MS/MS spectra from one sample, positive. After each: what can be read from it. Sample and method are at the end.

Spectrum(Id="S1", ParentMz=617.2981, ions=[(139.0760, 100, "C8H11O2+"), (121.0652, 67, "C8H9O+"), (540.0070, 35), (107.0495, 22, "C7H7O+"), (301.1299, 22, "C14H21O7+"), (93.0707, 16, "C7H9+"), (477.9899, 13), (558.0193, 13), (351.2171, 13, "C20H31O5+"), (140.0793, 12), (187.1128, 12, "C13H15O+"), (157.0865, 11, "C8H13O3+"), (283.1205, 9, "C14H19O6+"), (475.9936, 9)])
Annotation: Best ion formula, uncertain: C33H45O11+. Eluted at 4.8 min.

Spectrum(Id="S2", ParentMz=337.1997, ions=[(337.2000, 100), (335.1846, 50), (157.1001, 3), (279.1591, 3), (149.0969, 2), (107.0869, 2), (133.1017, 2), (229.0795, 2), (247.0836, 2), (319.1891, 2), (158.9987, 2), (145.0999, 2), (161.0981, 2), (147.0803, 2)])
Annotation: Best ion formula, uncertain: C17H30NaO5+. A better scan would help confirm this. Eluted at 4.8 min.

Spectrum(Id="S3", ParentMz=321.1685, ions=[(321.1682, 100, "C16H26NaO5+ precursor"), (203.0697, 43, "C10H12NaO3+"), (305.1717, 11), (319.1866, 9), (95.0857, 7, "C7H11+"), (107.0503, 7, "C7H7O+"), (245.0802, 7), (319.1537, 7), (135.0813, 6, "C9H11O+"), (93.0709, 6, "C7H9+"), (145.1024, 5, "C11H13+"), (161.0954, 5), (107.0895, 5), (81.0700, 5, "C6H9+")])
Annotation: Best ion formula, uncertain: C16H26NaO5+. A better scan would help confirm this. Eluted at 4.9 min.
Candidates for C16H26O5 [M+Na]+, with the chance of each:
  Artemether, COC1OC2OC3(C)CCC4C(C)CCC(C1C)C24OO3 (19%)
  something else (81%)

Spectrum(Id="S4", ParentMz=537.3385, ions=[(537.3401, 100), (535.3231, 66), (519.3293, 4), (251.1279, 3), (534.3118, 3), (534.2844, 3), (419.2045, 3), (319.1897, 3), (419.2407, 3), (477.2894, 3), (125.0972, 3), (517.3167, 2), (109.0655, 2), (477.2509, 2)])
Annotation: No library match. Formula candidates: C29H49N2O5S+, score 0.58. If C29H49N2O5S+: fragments: 519.3293 C29H47N2O4S+, 251.1279 C14H19O4+, 125.0972 C8H13O+. Eluted at 5.0 min.

Spectrum(Id="S5", ParentMz=269.1758, ions=[(81.0705, 100, "C6H9+"), (91.0552, 65, "C7H7+"), (267.1584, 64), (93.0707, 64, "C7H9+"), (131.0868, 57, "C10H11+"), (159.1172, 53, "C12H15+"), (133.1015, 49, "C10H13+"), (107.0858, 48, "C8H11+"), (149.1330, 47, "C11H17+"), (95.0856, 38, "C7H11+"), (105.0718, 36, "C8H9+"), (79.0544, 32, "C6H7+"), (97.0651, 27, "C6H9O+"), (117.0703, 25, "C9H9+")])
Annotation: The ion is C15H25O4+. A better scan would help confirm this. Eluted at 5.0 min.

Spectrum(Id="S6", ParentMz=349.2001, ions=[(349.2002, 100, "C18H30NaO5+ precursor"), (251.1264, 5, "C12H20NaO4+ (loss of C6H10O)"), (347.1835, 5), (209.1178, 1), (331.1924, 1, "C18H28NaO4+ (loss of H2O)"), (149.0955, 1), (135.0820, 1, "C9H11O+"), (125.0962, 1), (161.0973, 1, "C11H13O+"), (139.0736, 1, "C6H12NaO2+"), (131.0835, 1), (107.0851, 1), (205.1247, 1, "C13H17O2+"), (125.0616, 1, "C7H9O2+")])
Annotation: Best ion formula, uncertain: C18H30NaO5+. A better scan would help confirm this. Eluted at 5.2 min.

Spectrum(Id="S7", ParentMz=283.1531, ions=[(283.1527, 100, "C15H23O5+ precursor"), (281.1752, 21), (109.0647, 17, "C7H9O+"), (107.0851, 16, "C8H11+"), (107.0520, 16), (161.0995, 16), (105.0700, 13, "C8H9+"), (131.0842, 13), (119.0856, 13, "C9H11+"), (121.1019, 13, "C9H13+"), (97.0656, 12, "C6H9O+"), (109.1010, 12, "C8H13+"), (135.0801, 12, "C9H11O+"), (95.0861, 11, "C7H11+")])
Annotation: Best ion formula, uncertain: C15H23O5+. Eluted at 5.2 min.

Spectrum(Id="S8", ParentMz=309.2070, ions=[(309.2053, 100, "C18H29O4+ precursor"), (307.1885, 62), (123.0809, 26, "C8H11O+"), (133.1011, 23, "C10H13+"), (145.1021, 21, "C11H13+"), (137.0965, 21, "C9H13O+"), (107.0857, 21, "C8H11+"), (105.0712, 20, "C8H9+"), (149.0977, 18, "C10H13O+"), (93.0706, 18, "C7H9+"), (81.0711, 17, "C6H9+"), (91.0540, 16, "C7H7+"), (95.0859, 15, "C7H11+"), (121.1015, 15, "C9H13+")])
Annotation: Best ion formula, uncertain: C18H29O4+. Eluted at 5.2 min.

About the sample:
Species: Homo sapiens
Instrument: maXis
Study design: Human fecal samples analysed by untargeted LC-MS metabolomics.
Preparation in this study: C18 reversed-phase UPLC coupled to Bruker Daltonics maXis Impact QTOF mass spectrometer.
Material: feces
Method: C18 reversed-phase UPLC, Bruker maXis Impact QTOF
Data set: ONR - Human- QTOF
